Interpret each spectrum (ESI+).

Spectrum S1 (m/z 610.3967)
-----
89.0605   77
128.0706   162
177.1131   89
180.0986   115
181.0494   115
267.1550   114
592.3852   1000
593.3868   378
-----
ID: Losses from the precursor: H2O to 592.3852. Small ions: 128.0706 C6H10NO2+. Observed at 4.0 min.

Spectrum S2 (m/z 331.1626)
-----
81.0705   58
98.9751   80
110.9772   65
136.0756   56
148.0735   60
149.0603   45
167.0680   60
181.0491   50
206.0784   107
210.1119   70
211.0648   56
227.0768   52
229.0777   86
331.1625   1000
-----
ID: Ion formula probably C16H24N2NaO4+. (p = 0.82). Observed at 4.2 min.
Peaks: 331.1625 = precursor; 210.1119 = C11H16NO3+; 206.0784 = C9H13NNaO3+; 181.0491 = C9H9O4+; 167.0680 = C7H12NaO3+; 149.0603 = C9H9O2+; 148.0735 = C7H11NNaO+; 136.0756 = C8H10NO+; 81.0705 = C6H9+

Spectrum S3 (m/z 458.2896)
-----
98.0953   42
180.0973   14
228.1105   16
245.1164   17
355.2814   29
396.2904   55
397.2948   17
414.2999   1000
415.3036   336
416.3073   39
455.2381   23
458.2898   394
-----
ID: Ion formula probably C27H40NO5+. (p = 0.53). Observed at 4.5 min.
Peaks: 458.2898 = precursor; 414.2999 = C26H40NO3+ (CO2 lost); 396.2904 = C26H38NO2+ (CH2O3 lost)

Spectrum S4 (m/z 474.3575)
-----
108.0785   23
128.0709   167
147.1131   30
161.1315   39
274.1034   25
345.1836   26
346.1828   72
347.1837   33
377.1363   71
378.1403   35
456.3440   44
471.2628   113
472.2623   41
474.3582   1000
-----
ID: Ion formula probably C29H48NO4+. Observed at 4.5 min.

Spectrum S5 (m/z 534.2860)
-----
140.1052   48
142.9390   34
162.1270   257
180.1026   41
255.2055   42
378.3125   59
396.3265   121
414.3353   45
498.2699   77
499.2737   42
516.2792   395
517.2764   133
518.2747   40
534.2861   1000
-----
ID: The ion is C27H45NNaO6S+. This ion alone may not settle the call. Observed at 4.6 min.

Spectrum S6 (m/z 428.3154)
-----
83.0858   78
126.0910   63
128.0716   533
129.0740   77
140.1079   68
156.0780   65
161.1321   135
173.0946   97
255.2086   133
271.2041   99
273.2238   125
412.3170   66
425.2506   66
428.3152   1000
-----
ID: Ion formula probably C27H42NO3+. Observed at 4.6 min.

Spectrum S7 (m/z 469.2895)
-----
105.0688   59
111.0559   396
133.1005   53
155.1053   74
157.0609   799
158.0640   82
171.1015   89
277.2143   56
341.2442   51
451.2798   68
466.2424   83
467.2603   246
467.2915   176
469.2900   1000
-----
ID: Small ions: 171.1015 C9H15O3+, 157.0609 C6H9N2O3+, 133.1005 C10H13+. Observed at 4.9 min.

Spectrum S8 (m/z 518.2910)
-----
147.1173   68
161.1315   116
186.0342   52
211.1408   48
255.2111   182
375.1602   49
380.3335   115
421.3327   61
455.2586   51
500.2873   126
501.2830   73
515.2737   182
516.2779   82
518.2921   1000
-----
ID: Small ions: 147.1173 C11H15+. Observed at 5.0 min.

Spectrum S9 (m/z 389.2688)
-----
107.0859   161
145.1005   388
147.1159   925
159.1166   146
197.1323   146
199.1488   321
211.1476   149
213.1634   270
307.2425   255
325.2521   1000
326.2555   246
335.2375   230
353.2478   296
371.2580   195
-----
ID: Tentatively 3,12-Diketocholanic acid, CC(CCC(=O)O)C1CCC2C3CCC4CC(=O)CCC4(C)C3CC(=O)C12C (C24H36O4, [M+H]+). Likely class: Steroids and steroid derivatives. (p = 0.69). Observed at 6.3 min.
Peaks: 371.2580 = C24H35O3+ (H2O lost); 353.2478 = C24H33O2+ (2 H2O lost); 335.2375 = C24H31O+ (3 H2O lost); 325.2521 = C23H33O+ (CH2O2 + H2O lost); 307.2425 = C23H31+ (CH6O4 lost); 213.1634 = C16H21+; 211.1476 = C16H19+; 199.1488 = C15H19+; 197.1323 = C15H17+; 159.1166 = C12H15+; 147.1159 = C11H15+; 145.1005 = C11H13+; 107.0859 = C8H11+
Candidates for C24H36O4 [M+H]+, with the chance of each: 3,12-Diketocholanic acid, CC(CCC(=O)O)C1CCC2C3CCC4CC(=O)CCC4(C)C3CC(=O)C12C (69%); 7,12-Dioxo-5beta-cholan-24-oic acid, CC(CCC(=O)O)C1CCC2C3C(=O)CC4CCCCC4(C)C3CC(=O)C12C (3%); other (28%)

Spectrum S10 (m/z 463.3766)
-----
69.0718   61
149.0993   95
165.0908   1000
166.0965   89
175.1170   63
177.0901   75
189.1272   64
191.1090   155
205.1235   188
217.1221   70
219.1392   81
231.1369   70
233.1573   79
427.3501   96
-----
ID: Formula candidates: C29H51O4+, score 0.29. Observed at 8.8 min.

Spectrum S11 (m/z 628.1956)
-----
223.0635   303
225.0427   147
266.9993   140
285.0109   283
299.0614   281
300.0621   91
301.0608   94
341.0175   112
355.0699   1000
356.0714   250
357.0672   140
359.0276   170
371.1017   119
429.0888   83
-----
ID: Reads as siloxane background ion. (p = 0.95). Observed at 9.6 min.

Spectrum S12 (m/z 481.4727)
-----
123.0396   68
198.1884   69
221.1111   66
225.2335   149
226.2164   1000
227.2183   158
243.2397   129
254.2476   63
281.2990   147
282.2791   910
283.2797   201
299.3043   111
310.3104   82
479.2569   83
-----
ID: Formula candidates: C30H61N2O2+, score 0.38. Observed at 10.6 min.

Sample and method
Organism or sample type: Homo sapiens
Mass spectrometer: maXis
Study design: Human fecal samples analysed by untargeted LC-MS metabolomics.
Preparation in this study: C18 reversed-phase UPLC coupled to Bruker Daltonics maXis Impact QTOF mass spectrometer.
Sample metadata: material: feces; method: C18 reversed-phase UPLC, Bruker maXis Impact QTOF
Project: ONR - Human- QTOF
